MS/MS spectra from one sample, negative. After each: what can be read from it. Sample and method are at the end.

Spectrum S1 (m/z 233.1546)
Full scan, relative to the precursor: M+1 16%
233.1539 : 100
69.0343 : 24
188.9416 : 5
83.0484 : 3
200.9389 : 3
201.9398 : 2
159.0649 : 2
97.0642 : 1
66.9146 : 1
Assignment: Likely inorganic or metal-containing ion. A better scan would help confirm this. Confidence 0.78. It comes off at 25.5 min. Collision energy 21.5.

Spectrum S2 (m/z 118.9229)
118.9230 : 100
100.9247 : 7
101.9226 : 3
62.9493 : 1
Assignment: Likely inorganic or metal-containing ion. A better scan would help confirm this. Confidence 0.78. The spectrum may be mixed. It comes off at 25.5 min. Collision energy 21.5.

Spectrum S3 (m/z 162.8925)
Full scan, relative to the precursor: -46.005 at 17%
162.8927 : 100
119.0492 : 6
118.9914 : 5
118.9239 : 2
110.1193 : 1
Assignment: Likely inorganic or metal-containing ion. A better scan would help confirm this. Confidence 0.78. It comes off at 25.5 min. Collision energy 21.5.

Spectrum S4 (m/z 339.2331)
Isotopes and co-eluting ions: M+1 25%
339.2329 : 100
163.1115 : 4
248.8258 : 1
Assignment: Likely 2,2`-Methylenebis(6-tert-butyl-p-cresol), Cc1cc(Cc2cc(C)cc(C(C)(C)C)c2O)c(O)c(C(C)(C)C)c1 (C23H32O2, [M-H]-). It comes off at 25.5 min. Collision energy 21.5.

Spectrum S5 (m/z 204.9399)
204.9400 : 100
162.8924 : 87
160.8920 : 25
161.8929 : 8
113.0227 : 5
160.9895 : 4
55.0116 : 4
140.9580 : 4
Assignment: Likely inorganic or metal-containing ion. A better scan would help confirm this. Confidence 0.78. It comes off at 25.5 min. Collision energy 21.5.

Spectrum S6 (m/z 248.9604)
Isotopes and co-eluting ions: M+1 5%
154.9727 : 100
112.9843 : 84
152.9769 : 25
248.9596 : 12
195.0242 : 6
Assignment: Likely inorganic or metal-containing ion. Confidence 0.80. It comes off at 25.5 min. Collision energy 21.5.

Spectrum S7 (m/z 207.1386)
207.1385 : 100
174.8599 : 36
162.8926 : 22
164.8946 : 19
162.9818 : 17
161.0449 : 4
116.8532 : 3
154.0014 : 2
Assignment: Composition C13H19O2-; not identified further. May be an in-source fragment. The spectrum may be mixed. It comes off at 25.5 min. Collision energy 21.5.

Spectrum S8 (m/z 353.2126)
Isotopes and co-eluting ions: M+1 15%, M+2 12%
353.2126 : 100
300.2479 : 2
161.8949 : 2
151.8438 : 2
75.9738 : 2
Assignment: Best ion formula, uncertain: C23H29O3-. A better scan would help confirm this. It comes off at 25.5 min. Collision energy 21.5.

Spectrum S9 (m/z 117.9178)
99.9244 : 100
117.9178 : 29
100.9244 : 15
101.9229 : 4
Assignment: Likely inorganic or metal-containing ion. A better scan would help confirm this. Confidence 0.78. The spectrum may be mixed. It comes off at 25.5 min. Collision energy 21.5.

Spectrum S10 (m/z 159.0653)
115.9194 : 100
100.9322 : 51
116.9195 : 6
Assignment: Likely inorganic or metal-containing ion. Confidence 0.80. The spectrum may be mixed. It comes off at 25.5 min. Collision energy 21.5.

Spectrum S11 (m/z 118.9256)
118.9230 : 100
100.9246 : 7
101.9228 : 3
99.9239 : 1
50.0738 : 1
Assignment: Likely inorganic or metal-containing ion. Confidence 0.80. The spectrum may be mixed. It comes off at 25.5 min. Collision energy 21.5.

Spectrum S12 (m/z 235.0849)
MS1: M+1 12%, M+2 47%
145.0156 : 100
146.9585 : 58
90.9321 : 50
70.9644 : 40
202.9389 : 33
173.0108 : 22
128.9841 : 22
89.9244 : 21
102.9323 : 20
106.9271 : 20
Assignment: Likely inorganic or metal-containing ion. A better scan would help confirm this. Confidence 0.78. It comes off at 25.5 min. Collision energy 21.5.

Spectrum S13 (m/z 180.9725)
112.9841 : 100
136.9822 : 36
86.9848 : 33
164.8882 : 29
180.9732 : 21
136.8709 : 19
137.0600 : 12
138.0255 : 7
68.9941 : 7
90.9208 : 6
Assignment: Likely inorganic or metal-containing ion. Confidence 0.80. The spectrum may be mixed. It comes off at 25.5 min. Collision energy 21.5.

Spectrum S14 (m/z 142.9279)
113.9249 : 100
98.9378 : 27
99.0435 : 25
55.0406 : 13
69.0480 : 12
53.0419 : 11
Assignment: Likely inorganic or metal-containing ion. Confidence 0.80. The spectrum may be mixed. It comes off at 25.5 min. Collision energy 21.5.

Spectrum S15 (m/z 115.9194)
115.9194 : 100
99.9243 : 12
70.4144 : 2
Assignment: Likely inorganic or metal-containing ion. A better scan would help confirm this. Confidence 0.78. It comes off at 25.5 min. Collision energy 21.5.

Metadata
Species: Solanum lycopersicum
Acquired on: Thermo Q Exactive Plus Orbitrap
Sample: treatment: hypoxia (48 h waterlogging); material: roots; extract: isopropanol/chloroform/methanol lipid extraction; method: C30 reversed phase, negative mode; strain: Moneymaker
Project: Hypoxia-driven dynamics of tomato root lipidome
